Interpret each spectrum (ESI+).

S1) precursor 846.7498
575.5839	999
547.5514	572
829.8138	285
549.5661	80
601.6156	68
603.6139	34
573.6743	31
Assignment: Best ion formula, uncertain: C53H100NO6+. A better scan would help confirm this. Retention time: 4233 s.

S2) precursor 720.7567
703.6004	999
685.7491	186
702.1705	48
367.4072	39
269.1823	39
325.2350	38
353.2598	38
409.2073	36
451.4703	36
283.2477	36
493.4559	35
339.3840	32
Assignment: Best ion formula, uncertain: C48H98NO2+. A better scan would help confirm this. Some main peaks are unassigned, so the spectrum may be mixed. Retention time: 4239 s.

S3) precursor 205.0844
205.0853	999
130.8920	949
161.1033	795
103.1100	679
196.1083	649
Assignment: Best ion formula, uncertain: C12H13O3+. A better scan would help confirm this. Retention time: 4240 s.

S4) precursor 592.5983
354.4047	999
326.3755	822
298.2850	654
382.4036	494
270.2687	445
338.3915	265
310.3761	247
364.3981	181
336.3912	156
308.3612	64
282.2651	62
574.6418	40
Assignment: Best ion formula, uncertain: C39H78NO2+. A better scan would help confirm this. Retention time: 4240 s.

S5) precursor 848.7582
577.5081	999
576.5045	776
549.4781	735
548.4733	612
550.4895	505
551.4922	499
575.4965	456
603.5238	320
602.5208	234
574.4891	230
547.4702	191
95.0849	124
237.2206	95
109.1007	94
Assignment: Composition C53H100NO6+; not identified further. What was isolated is the M+2 isotope of that ion. Retention time: 4241 s.

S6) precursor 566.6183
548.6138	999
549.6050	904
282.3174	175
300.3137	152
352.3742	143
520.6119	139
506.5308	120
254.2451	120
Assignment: Likely inorganic or metal-containing ion. Estimated probability 0.65. Retention time: 4245 s.

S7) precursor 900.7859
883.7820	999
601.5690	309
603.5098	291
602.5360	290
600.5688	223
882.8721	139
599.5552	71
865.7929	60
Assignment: Best ion formula, uncertain: C57H104NO6+. What was isolated is the M+2 isotope of that ion. Retention time: 4250 s.

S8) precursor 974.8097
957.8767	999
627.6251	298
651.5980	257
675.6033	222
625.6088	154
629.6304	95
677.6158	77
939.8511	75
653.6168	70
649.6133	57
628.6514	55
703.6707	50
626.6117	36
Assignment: Best ion formula, uncertain: C63H108NO6+. Some main peaks are unassigned, so the spectrum may be mixed. Retention time: 4251 s.

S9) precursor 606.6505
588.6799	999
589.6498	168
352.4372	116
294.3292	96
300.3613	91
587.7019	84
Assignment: Likely inorganic or metal-containing ion. Estimated probability 0.65. Retention time: 4252 s.

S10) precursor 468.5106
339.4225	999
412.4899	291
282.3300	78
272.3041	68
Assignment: Composition C31H66NO+; not identified further. A better scan would help confirm this. Retention time: 4255 s.

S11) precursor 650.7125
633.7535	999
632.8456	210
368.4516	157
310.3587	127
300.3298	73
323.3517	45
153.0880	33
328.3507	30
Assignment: Best ion formula, uncertain: C44H92NO+. A better scan would help confirm this. Retention time: 4256 s.

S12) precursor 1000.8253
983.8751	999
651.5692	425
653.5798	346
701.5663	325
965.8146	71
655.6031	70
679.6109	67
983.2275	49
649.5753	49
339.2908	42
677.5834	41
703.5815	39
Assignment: Composition C65H110NO6+; not identified further. Retention time: 4266 s.

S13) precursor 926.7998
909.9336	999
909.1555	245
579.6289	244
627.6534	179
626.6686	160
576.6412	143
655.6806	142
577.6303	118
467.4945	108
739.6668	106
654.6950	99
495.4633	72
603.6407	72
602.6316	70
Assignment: Best ion formula, uncertain: C59H106NO6+. What was isolated is the M+2 isotope of that ion. Retention time: 4267 s.

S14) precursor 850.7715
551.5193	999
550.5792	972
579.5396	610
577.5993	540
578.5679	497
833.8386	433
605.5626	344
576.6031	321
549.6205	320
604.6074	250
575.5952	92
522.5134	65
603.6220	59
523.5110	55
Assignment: Best ion formula, uncertain: C53H102NO6+. What was isolated is the M+2 isotope of that ion. Retention time: 4280 s.

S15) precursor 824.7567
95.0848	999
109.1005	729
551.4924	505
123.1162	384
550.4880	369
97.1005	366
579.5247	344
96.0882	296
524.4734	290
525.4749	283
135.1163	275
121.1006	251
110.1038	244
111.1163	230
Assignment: Composition C51H100NO6+; not identified further. Class: Glycerolipids. What was isolated is the M+2 isotope of that ion. Estimated probability 0.91. Retention time: 4281 s.

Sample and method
Source: Homo sapiens
MS platform: LTQ Orbitrap Velos
Material: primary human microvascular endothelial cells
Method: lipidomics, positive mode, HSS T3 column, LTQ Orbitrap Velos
Time: 48 h
Extract: MPLEx chloroform phase (lipids)
Treatment: icMERS-CoV infection
Study: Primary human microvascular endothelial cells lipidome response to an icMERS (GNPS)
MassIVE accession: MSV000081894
